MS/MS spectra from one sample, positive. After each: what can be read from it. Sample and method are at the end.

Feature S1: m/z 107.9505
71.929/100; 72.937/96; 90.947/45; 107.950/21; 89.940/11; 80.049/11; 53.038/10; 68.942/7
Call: Reads as inorganic or metal-containing ion. Confidence 0.80. tR 19.0 min.

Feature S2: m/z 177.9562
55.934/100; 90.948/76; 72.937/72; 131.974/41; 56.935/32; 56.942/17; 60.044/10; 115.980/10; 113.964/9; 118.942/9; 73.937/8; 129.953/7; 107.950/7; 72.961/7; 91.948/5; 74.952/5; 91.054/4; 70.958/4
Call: Reads as inorganic or metal-containing ion. Confidence 0.80. tR 19.0 min.

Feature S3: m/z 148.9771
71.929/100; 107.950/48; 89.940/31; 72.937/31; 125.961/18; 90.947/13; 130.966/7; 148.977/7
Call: Reads as inorganic or metal-containing ion. Confidence 0.80. tR 19.0 min.

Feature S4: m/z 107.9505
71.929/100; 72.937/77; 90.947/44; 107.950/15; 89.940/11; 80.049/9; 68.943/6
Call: Reads as inorganic or metal-containing ion. Confidence 0.80. tR 19.0 min.

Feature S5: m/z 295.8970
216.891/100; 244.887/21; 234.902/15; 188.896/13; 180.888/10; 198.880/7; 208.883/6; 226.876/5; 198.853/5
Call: Reads as inorganic or metal-containing ion. Confidence 0.80. tR 19.0 min.

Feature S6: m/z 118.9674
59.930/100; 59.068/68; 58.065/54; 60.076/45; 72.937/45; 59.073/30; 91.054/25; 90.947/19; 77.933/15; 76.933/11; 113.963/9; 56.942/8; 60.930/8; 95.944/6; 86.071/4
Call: No formula scored well. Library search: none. tR 19.0 min.

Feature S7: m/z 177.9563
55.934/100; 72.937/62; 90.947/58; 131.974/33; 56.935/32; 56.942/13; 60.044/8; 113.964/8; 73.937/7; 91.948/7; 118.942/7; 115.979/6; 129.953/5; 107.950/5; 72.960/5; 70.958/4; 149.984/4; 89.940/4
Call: Reads as inorganic or metal-containing ion. Confidence 0.80. tR 18.9 min.

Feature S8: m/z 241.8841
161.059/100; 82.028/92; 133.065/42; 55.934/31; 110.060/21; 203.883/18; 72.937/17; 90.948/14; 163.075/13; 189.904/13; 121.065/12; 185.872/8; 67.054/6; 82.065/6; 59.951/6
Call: Reads as inorganic or metal-containing ion. A better scan would help confirm this. Confidence 0.78. tR 19.0 min.

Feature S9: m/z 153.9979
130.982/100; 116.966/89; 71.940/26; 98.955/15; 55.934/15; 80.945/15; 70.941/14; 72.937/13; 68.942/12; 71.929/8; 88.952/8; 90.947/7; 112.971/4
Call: Reads as inorganic or metal-containing ion. Confidence 0.80. tR 19.0 min.

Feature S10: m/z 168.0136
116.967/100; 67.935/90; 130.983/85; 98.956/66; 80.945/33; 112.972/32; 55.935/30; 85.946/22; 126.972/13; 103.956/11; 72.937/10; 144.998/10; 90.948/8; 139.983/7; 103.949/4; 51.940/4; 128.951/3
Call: Reads as inorganic or metal-containing ion. Confidence 0.80. tR 19.0 min.

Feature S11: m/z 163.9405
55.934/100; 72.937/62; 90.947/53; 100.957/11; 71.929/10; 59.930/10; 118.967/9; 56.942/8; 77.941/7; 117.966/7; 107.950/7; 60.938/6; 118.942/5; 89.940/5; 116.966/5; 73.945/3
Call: Reads as inorganic or metal-containing ion. Confidence 0.80. tR 19.0 min.

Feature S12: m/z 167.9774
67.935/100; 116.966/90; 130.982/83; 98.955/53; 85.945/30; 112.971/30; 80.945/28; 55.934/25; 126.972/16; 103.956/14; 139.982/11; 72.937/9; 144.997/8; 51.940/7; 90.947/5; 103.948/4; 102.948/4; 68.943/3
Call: Reads as inorganic or metal-containing ion. Confidence 0.80. tR 18.9 min.

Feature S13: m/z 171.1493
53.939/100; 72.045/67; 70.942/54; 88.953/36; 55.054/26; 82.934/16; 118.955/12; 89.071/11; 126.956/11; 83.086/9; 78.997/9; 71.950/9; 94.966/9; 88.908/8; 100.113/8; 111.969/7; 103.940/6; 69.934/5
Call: Ion formula probably C9H19N2O+. This spectrum alone may not be enough to confirm it. Much of the strong signal is not assigned to this ion. tR 19.0 min.

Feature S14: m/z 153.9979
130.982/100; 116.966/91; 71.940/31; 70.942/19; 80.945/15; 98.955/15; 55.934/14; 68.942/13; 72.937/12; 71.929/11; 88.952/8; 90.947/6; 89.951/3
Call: Reads as inorganic or metal-containing ion. Confidence 0.80. tR 19.0 min.

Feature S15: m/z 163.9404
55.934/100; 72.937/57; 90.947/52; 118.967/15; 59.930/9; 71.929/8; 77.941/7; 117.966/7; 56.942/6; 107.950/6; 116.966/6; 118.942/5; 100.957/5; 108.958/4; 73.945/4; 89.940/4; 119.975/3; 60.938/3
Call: Reads as inorganic or metal-containing ion. Confidence 0.80. tR 19.1 min.

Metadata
Organism: Piper
Mass spectrometer: Orbitrap ID-X
Preparation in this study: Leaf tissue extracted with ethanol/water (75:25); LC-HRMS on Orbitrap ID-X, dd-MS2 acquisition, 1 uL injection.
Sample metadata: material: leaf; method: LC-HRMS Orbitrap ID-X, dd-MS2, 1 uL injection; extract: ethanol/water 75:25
Dataset: Piper Plants LC-HRMS Screening
